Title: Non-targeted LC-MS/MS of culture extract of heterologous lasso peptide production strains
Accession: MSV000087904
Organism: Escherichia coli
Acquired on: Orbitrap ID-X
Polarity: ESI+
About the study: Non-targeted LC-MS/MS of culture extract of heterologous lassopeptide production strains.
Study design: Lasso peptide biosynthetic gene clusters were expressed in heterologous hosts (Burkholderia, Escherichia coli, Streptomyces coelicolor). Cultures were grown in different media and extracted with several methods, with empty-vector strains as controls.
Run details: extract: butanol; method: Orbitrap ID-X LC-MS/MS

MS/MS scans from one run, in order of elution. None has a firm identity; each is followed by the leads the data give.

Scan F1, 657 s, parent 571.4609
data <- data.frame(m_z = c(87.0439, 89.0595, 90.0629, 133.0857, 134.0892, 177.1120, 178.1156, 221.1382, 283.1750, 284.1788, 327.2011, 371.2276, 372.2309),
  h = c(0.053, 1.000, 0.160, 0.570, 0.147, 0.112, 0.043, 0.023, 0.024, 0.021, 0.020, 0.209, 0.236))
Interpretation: Ion C29H64NO9+, likely [M+NH4]+ of C29H60O9; structure open. Likely class: Organooxygen compounds. The selected precursor is its M+1 isotope peak.

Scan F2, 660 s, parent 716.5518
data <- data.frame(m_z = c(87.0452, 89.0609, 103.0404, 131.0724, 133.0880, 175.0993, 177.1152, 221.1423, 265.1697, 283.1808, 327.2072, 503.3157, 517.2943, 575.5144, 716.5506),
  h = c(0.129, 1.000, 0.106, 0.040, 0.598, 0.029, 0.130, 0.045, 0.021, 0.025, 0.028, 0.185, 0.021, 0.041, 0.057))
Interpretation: Best ion formula, uncertain: C36H78NO12+. A better scan would help confirm this.

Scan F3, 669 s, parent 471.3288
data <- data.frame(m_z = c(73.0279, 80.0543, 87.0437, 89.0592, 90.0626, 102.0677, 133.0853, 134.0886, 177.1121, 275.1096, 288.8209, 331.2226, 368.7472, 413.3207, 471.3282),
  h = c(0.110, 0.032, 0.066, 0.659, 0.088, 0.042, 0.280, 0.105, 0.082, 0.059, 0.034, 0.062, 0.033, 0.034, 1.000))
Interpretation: Fragments with one fitting formula: 89.0592 C4H9O2+, 87.0437 C4H7O2+, 73.0279 C3H5O2+. Commonly read as 89.0592 (polyethylene glycol unit), though other structures fit. No formula scored well. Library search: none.

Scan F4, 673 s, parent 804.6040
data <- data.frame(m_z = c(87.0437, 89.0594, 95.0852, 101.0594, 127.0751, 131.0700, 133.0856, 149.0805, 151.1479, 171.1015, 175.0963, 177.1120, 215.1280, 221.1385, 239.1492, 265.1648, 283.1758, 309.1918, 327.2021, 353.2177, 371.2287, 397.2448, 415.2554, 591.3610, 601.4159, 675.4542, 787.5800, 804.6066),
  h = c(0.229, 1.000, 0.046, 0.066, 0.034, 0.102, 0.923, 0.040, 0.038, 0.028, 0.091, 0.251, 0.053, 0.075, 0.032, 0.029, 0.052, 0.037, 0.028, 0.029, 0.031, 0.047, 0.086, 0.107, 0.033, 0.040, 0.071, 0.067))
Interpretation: Best ion formula, uncertain: C40H86NO14+. Likely class: Organooxygen compounds.
Possible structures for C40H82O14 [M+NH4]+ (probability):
- CCCCCCCCCCCCCCOCCOCCOCCOCCOCCOCCOCCOCCOCCOCCOCCOCCOCCO, p=0.42
- something else, p=0.58
Peak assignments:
- 804.6066 = C40H86NO14+ precursor
- 283.1758 = C12H27O7+
- 221.1385 = C10H21O5+
- 215.1280 = C11H19O4+
- 177.1120 = C8H17O4+
- 175.0963 = C8H15O4+
- 149.0805 = C6H13O4+
- 133.0856 = C6H13O3+
- 131.0700 = C6H11O3+
- 101.0594 = C5H9O2+
- 95.0852 = C7H11+
- 89.0594 = C4H9O2+
- 87.0437 = C4H7O2+

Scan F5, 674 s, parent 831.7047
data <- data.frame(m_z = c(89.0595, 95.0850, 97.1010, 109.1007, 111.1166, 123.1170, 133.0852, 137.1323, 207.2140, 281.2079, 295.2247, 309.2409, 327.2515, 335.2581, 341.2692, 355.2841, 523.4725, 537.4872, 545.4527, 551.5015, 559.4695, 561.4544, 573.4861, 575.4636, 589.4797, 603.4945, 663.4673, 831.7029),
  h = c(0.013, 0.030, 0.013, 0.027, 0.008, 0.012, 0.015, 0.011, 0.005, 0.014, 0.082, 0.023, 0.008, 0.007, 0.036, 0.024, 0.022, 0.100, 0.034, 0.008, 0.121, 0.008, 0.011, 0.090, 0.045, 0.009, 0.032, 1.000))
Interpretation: Best ion formula, uncertain: C50H96NaO7+.
Peak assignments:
- 831.7029 = C50H96NaO7+ precursor
- 603.4945 = C36H68NaO5+
- 589.4797 = C35H66NaO5+
- 575.4636 = C34H64NaO5+
- 573.4861 = C35H66NaO4+
- 559.4695 = C34H64NaO4+
- 545.4527 = C33H62NaO4+
- 537.4872 = C34H65O4+
- 523.4725 = C33H63O4+
- 355.2841 = C21H39O4+
- 341.2692 = C20H37O4+
- 335.2581 = C21H35O3+
- 295.2247 = C16H32NaO3+
- 281.2079 = C15H30NaO3+
- 137.1323 = C10H17+
- 123.1170 = C9H15+
- 111.1166 = C8H15+
- 109.1007 = C8H13+
- 97.1010 = C7H13+
- 95.0850 = C7H11+

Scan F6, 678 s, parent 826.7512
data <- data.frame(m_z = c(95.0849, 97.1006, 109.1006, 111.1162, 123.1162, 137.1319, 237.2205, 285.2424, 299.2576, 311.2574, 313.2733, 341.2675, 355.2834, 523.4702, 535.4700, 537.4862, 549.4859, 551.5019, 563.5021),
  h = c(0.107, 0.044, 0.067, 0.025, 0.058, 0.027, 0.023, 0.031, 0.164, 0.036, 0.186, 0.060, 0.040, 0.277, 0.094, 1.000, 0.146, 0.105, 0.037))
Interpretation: Best ion formula, uncertain: C50H100NO7+.
Peak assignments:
- 551.5019 = C35H67O4+
- 537.4862 = C34H65O4+
- 523.4702 = C33H63O4+
- 341.2675 = C20H37O4+
- 313.2733 = C19H37O3+
- 299.2576 = C18H35O3+
- 123.1162 = C9H15+
- 109.1006 = C8H13+
- 97.1006 = C7H13+
- 95.0849 = C7H11+

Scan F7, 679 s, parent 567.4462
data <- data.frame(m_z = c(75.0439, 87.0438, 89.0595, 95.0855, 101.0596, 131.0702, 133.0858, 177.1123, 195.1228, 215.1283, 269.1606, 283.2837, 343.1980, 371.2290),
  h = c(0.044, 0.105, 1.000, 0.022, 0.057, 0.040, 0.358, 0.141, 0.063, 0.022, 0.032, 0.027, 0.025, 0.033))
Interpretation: Fragments with one fitting formula: 133.0858 C6H13O3+, 101.0596 C5H9O2+, 89.0595 C4H9O2+, 87.0438 C4H7O2+. Commonly read as 133.0858 (polyethylene glycol unit), 89.0595 (polyethylene glycol unit), though other structures fit. Candidate ion formulas, none certain: C30H63O9+ 0.17. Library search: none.

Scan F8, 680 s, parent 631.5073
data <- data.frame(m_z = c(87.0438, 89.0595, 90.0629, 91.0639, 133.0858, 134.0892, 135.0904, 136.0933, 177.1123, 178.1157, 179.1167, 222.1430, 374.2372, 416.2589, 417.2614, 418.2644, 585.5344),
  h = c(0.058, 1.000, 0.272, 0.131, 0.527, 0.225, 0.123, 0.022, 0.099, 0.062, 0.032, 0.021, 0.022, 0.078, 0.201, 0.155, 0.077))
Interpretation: Fragments with one fitting formula: 133.0858 C6H13O3+, 89.0595 C4H9O2+, 87.0438 C4H7O2+. Commonly read as 133.0858 (polyethylene glycol unit), 89.0595 (polyethylene glycol unit), though other structures fit. No formula scored well. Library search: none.

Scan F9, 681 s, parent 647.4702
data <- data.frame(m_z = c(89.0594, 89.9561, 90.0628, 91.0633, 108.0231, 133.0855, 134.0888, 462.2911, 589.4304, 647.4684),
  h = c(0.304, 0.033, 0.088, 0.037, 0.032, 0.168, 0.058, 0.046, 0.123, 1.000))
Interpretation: Ion C33H68NaO10+, likely [M+Na]+ of C33H68O10; structure open. Another ion of the same compound would help confirm this.
Peak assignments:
- 647.4684 = C33H68NaO10+ precursor
- 133.0855 = C6H13O3+
- 89.0594 = C4H9O2+

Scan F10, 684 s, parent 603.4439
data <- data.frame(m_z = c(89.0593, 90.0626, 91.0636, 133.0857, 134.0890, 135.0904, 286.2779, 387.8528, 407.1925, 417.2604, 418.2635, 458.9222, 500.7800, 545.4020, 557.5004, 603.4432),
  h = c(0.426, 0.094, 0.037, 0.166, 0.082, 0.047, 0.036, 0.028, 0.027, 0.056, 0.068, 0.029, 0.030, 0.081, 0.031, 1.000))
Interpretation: Ion C31H64NaO9+, likely [M+Na]+ of C31H64O9; structure open. Another ion of the same compound would help confirm this.
Peak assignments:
- 603.4432 = C31H64NaO9+ precursor
- 545.4020 = C28H58NaO8+ (loss of C3H6O)

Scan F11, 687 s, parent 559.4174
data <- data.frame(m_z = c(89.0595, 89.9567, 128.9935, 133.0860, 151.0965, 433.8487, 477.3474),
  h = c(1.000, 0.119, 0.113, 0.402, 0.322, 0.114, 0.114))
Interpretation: Ion C29H60NaO8+, likely [M+Na]+ of C29H60O8; structure open. Another ion of the same compound would help confirm this.
Peak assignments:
- 151.0965 = C6H15O4+

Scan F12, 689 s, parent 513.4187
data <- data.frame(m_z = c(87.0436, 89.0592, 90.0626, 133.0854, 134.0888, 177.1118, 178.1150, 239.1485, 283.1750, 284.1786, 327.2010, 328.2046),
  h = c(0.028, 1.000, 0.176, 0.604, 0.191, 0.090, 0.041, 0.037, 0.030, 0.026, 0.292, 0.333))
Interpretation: Ion C26H58NO8+, likely [M+NH4]+ of C26H54O8; structure open. The selected precursor is its M+1 isotope peak.

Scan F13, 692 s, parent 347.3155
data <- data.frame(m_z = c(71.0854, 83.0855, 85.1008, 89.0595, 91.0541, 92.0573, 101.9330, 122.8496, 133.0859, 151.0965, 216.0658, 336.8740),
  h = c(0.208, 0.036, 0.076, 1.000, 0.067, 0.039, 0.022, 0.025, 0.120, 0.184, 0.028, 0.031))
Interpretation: [M+H]+ of C20H42O4; a weak lead is 2-[2-(2-tetradecoxyethoxy)ethoxy]ethanol, CCCCCCCCCCCCCCOCCOCCOCCO or something close to it. Likely class: Organooxygen compounds.
Possible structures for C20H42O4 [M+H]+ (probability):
- 2-[2-(2-tetradecoxyethoxy)ethoxy]ethanol, CCCCCCCCCCCCCCOCCOCCOCCO, p=0.69
- something else, p=0.31
Peak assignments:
- 151.0965 = C6H15O4+ (loss of C14H28)
- 91.0541 = C7H7+
- 85.1008 = C6H13+
- 71.0854 = C5H11+

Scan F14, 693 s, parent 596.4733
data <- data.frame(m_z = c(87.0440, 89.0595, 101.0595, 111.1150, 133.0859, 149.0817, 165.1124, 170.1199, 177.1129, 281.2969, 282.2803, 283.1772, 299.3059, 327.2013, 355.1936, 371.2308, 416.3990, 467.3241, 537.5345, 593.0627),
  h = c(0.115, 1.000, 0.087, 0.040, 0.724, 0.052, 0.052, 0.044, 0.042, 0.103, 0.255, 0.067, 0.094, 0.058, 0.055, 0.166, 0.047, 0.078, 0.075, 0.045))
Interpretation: Best ion formula, uncertain: C31H66NO9+. Another ion of the same compound would help confirm this.
Peak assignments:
- 327.2013 = C14H31O8+
- 165.1124 = C7H17O4+
- 149.0817 = C6H13O4+
- 101.0595 = C5H9O2+
- 87.0440 = C4H7O2+

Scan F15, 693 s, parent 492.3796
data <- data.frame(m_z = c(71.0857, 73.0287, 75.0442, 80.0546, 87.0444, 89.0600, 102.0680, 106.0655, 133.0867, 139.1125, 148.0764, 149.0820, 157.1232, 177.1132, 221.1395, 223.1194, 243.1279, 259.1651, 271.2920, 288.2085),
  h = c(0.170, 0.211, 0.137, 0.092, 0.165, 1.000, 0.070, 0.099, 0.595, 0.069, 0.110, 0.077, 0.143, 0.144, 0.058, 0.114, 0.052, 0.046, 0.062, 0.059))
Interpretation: Fragments with one fitting formula: 149.0820 C7H9N4+, 106.0655 C7H8N+, 89.0600 C4H9O2+, 87.0444 C4H7O2+, 75.0442 C3H7O2+, 73.0287 C3H5O2+, 71.0857 C5H11+. Commonly read as 89.0600 (polyethylene glycol unit), though other structures fit. No formula scored well. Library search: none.
